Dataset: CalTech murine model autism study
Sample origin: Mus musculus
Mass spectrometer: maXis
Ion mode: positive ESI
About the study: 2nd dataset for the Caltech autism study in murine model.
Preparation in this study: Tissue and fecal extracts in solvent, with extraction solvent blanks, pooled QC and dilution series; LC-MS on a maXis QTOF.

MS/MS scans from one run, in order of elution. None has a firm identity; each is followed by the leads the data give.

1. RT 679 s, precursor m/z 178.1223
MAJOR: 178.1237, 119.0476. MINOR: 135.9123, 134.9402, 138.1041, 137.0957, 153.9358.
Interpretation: Ion formula probably C11H16NO+.
Annotated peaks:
  178.1237 C11H16NO+ precursor
  137.0957 C9H13O+ (C2H3N lost)
  119.0476 C8H7O+ (C3H9N lost)

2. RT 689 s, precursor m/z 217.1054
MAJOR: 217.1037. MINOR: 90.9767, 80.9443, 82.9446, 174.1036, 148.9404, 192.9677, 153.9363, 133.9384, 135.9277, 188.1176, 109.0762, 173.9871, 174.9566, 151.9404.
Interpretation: Reads as inorganic or metal-containing ion. A better scan would help confirm this.

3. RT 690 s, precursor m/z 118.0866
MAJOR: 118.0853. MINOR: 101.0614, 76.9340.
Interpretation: Ion formula probably C5H12NO2+. A better scan would help confirm this.

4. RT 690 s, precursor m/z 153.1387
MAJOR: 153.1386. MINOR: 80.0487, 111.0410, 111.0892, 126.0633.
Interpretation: Ion formula C9H17N2+; adduct and structure open.

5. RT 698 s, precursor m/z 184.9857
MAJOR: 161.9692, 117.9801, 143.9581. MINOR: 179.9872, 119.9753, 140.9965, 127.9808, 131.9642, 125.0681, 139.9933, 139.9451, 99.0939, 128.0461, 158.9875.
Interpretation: Reads as inorganic or metal-containing ion. A better scan would help confirm this.

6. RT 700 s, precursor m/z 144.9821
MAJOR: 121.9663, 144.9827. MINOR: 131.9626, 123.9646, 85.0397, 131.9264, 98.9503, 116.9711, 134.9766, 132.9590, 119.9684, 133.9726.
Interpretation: Reads as inorganic or metal-containing ion.

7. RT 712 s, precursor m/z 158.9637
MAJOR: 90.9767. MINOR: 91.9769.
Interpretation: Probably not a sample metabolite as such: salt cluster ion, C2H2O4Na3+. A better scan would help confirm this.

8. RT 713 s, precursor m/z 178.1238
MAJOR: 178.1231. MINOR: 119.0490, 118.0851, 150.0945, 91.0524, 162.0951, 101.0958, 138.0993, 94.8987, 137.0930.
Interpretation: Ion formula C11H16NO+; adduct and structure open. A better scan would help confirm this.
